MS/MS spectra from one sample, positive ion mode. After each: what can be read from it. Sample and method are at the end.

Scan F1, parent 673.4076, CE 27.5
strong (>30%): 673.408 [C40H58NaO7+ precursor]
medium (5-30%): 655.396 [C40H56NaO6+ (H2O lost)]
weak (<5%): 57.071 [C4H9+] 59.050 [C3H7O+] 67.055 [C5H7+] 79.055 [C6H7+] 105.070 [C8H9+] 117.091 [C6H13O2+] 149.024 [C8H5O3+] 193.050 [C10H9O4+] 196.807 263.126 [C13H20NaO4+] 385.093 415.262 [C27H36NaO2+] 431.257 [C27H36NaO3+] 581.338 615.365 637.389 656.400
Best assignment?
Tentative composition C40H58NaO7+. Estimated probability 0.70.

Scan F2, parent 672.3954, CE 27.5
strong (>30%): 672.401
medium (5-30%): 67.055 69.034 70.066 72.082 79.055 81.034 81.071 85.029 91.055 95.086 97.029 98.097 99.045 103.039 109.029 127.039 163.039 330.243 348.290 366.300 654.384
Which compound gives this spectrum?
Neutral losses: C12H20O10 to 348.290. Low-mass fragments fit 127.039 C6H7O3+, 109.029 C6H5O2+, 103.039 C4H7O3+, 99.045 C5H7O2+, 98.097 C6H12N+, 97.029 C5H5O2+, 95.086 C7H11+, 91.055 C7H7+, 85.029 C4H5O2+, 81.071 C6H9+, 79.055 C6H7+. No formula scored well. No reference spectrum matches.

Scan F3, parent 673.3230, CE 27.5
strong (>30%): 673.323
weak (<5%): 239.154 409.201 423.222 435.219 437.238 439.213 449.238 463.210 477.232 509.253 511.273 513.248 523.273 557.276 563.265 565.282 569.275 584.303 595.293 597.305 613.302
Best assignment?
Neutral losses: C2H4O2 to 613.302. No formula scored well. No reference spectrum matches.

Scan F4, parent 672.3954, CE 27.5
strong (>30%): 72.082 [C4H10N+] 348.290 [C22H38NO2+] 672.400 [C34H58NO12+ precursor]
medium (5-30%): 67.055 [C5H7+] 70.066 [C4H8N+] 79.055 [C6H7+] 81.071 [C6H9+] 84.081 [C5H10N+] 85.029 [C4H5O2+] 91.055 [C7H7+] 93.070 [C7H9+] 95.086 [C7H11+] 98.097 [C6H12N+] 99.045 [C5H7O2+] 105.070 [C8H9+] 109.029 [C6H5O2+] 119.086 [C9H11+] 127.039 [C6H7O3+] 163.039 [C9H7O3+] 330.279 [C22H36NO+] 366.300 [C22H40NO3+] 654.385 [C34H56NO11+ (H2O lost)]
Best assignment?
Tentative composition C34H58NO12+. Estimated probability 0.78.

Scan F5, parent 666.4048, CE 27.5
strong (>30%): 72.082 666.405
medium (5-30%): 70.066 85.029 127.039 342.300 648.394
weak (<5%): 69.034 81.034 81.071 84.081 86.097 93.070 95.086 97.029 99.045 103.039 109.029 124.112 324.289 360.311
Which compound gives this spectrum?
Low-mass fragments fit 127.039 C6H7O3+, 85.029 C4H5O2+. No formula scored well. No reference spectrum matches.

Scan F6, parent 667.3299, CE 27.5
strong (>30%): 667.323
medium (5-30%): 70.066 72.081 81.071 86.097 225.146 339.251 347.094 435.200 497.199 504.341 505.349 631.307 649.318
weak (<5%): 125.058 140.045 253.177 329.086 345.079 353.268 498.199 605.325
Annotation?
Low-mass fragments fit 86.097 C5H12N+. No formula scored well. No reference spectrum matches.

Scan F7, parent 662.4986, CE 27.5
strong (>30%): 67.055 [C5H7+] 69.071 [C5H9+] 79.055 [C6H7+] 81.071 [C6H9+] 91.055 [C7H7+] 93.070 [C7H9+] 95.086 [C7H11+] 105.070 [C8H9+] 107.086 [C8H11+] 119.086 [C9H11+] 121.102 [C9H13+] 335.258 [C21H35O3+] 529.389 [C33H53O5+]
medium (5-30%): 55.055 [C4H7+] 87.045 [C4H7O2+] 109.102 [C8H13+] 117.070 [C9H9+] 131.086 [C10H11+] 133.101 [C10H13+] 145.101 [C11H13+] 159.117 [C12H15+] 275.200
Identity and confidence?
Tentative composition C39H68NO7+. Estimated probability 0.59.

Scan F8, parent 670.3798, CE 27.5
strong (>30%): 364.284 [C22H38NO3+] 670.381 [C34H56NO12+ precursor]
medium (5-30%): 67.054 [C5H7+] 69.034 [C4H5O+] 70.065 [C4H8N+] 72.081 [C4H10N+] 79.054 [C6H7+] 81.034 [C5H5O+] 81.071 [C6H9+] 85.029 [C4H5O2+] 86.097 [C5H12N+] 91.055 [C7H7+] 93.070 [C7H9+] 97.029 [C5H5O2+] 99.045 [C5H7O2+] 103.039 [C4H7O3+] 105.070 [C8H9+] 109.029 [C6H5O2+] 119.086 [C9H11+] 127.039 [C6H7O3+] 346.274 [C22H36NO2+] 365.288
Annotation?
Tentative composition C34H56NO12+. Estimated probability 0.80.
